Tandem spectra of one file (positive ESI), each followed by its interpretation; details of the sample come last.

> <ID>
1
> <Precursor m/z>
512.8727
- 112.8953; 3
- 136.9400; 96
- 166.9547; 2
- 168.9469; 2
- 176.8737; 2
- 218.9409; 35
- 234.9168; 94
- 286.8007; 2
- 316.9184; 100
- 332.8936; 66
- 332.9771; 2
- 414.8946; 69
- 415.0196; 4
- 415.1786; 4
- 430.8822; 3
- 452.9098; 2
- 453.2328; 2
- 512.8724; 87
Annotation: Likely inorganic or metal-containing ion. (p = 0.80). Observed at 0.4 min.

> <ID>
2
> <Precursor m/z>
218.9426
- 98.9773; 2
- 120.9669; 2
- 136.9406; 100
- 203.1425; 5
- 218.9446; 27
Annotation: Likely inorganic or metal-containing ion. (p = 0.80). Observed at 0.4 min.

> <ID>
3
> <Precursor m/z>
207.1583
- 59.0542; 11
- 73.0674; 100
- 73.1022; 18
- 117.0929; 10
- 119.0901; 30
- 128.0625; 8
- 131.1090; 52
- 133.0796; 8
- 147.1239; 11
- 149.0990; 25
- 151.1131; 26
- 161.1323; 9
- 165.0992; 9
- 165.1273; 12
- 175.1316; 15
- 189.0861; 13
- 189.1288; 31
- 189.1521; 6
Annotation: Fragments with one fitting formula: 73.1022 C5H13+. No formula scored well. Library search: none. Observed at 0.5 min.

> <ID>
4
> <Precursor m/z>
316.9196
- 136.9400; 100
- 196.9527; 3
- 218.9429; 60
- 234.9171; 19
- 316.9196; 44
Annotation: Reads as salt cluster ion (C4H9O8PNaK2+). (p = 0.97). Observed at 0.5 min.

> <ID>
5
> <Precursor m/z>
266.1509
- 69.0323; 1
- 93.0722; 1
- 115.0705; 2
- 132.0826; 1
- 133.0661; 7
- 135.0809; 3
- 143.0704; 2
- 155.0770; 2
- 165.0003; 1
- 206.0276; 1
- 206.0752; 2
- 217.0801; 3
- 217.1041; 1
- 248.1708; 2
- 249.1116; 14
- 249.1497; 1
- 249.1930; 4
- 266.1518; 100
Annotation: Best ion formula, uncertain: C13H25KNO2+. Another ion of the same compound would help confirm this. Observed at 0.5 min.

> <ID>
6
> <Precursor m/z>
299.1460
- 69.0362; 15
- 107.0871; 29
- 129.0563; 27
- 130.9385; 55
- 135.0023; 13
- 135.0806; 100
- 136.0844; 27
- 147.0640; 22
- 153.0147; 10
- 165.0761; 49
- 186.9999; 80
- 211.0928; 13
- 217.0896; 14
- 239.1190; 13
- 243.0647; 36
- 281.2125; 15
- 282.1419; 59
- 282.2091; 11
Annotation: Best ion formula, uncertain: C15H23O6+. Another ion of the same compound would help confirm this. Observed at 0.5 min.

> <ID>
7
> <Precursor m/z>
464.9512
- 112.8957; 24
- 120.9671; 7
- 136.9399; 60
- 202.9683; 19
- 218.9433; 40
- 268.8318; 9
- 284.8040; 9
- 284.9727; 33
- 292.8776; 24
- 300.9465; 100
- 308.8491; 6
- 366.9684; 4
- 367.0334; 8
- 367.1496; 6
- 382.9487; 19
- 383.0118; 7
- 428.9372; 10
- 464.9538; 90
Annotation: Likely inorganic or metal-containing ion. (p = 0.80). Observed at 0.4 min.

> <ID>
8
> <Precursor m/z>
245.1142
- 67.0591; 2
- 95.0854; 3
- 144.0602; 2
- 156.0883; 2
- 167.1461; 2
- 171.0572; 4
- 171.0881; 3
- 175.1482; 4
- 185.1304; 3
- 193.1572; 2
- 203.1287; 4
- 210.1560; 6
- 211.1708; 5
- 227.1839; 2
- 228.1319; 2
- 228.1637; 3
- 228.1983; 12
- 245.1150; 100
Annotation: Fragments with one fitting formula: 95.0854 C7H11+. No formula scored well. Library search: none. Observed at 0.5 min.

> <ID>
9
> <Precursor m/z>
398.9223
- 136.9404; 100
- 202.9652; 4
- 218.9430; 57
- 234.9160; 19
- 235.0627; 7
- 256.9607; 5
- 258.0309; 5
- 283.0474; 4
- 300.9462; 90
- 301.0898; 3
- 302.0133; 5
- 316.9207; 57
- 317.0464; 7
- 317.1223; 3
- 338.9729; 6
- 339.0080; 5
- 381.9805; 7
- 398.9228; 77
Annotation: Likely inorganic or metal-containing ion. (p = 0.80). Observed at 0.5 min.

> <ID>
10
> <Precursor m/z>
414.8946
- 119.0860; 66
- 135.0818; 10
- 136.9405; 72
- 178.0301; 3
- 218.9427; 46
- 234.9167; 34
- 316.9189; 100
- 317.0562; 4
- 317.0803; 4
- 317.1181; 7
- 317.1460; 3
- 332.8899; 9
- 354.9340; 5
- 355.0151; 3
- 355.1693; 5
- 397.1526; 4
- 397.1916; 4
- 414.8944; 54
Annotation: Losses from the precursor: H3PO4 to 316.9189. Fragments with one fitting formula: 135.0818 C9H11O+, 119.0860 C9H11+. No formula scored well. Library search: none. Observed at 0.5 min.

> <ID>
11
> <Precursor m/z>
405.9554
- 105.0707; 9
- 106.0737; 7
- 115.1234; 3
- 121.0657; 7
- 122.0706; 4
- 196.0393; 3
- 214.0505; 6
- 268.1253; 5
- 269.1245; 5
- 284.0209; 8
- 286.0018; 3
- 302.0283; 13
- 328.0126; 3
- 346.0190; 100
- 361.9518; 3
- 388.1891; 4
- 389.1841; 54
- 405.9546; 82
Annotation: Fragments with one fitting formula: 121.0657 C8H9O+, 105.0707 C8H9+. No formula scored well. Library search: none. Observed at 0.5 min.

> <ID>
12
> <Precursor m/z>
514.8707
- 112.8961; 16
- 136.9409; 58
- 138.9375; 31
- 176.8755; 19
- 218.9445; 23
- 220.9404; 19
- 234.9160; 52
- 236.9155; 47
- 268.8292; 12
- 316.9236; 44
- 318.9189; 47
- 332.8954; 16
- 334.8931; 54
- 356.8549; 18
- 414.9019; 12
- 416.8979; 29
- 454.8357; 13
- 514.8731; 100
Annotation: Likely inorganic or metal-containing ion. (p = 0.80). Observed at 0.4 min.

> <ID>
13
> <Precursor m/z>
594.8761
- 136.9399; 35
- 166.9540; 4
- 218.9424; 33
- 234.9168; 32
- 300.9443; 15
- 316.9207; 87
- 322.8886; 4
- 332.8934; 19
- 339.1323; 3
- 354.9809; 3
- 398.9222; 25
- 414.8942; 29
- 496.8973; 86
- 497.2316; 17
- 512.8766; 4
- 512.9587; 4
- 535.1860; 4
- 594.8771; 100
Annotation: Likely inorganic or metal-containing ion. (p = 0.80). Observed at 0.4 min.

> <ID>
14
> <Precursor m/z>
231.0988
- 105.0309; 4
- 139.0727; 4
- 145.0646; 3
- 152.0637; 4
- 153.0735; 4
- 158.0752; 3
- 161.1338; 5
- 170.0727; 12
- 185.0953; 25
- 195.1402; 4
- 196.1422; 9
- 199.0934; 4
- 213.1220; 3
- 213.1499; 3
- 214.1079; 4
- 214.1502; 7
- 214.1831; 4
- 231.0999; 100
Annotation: Losses from the precursor: CH2O2 to 185.0953. No formula scored well. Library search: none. Observed at 0.4 min.

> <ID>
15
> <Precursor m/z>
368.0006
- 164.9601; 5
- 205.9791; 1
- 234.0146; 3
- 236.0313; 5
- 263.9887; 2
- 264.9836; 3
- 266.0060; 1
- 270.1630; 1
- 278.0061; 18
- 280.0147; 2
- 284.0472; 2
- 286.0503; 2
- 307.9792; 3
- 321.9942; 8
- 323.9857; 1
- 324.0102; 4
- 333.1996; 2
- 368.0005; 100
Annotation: Formula candidates: C13H10N3O6S2+ 0.10. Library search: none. Observed at 0.5 min.

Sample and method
Run details: run type: pooled QC
Title: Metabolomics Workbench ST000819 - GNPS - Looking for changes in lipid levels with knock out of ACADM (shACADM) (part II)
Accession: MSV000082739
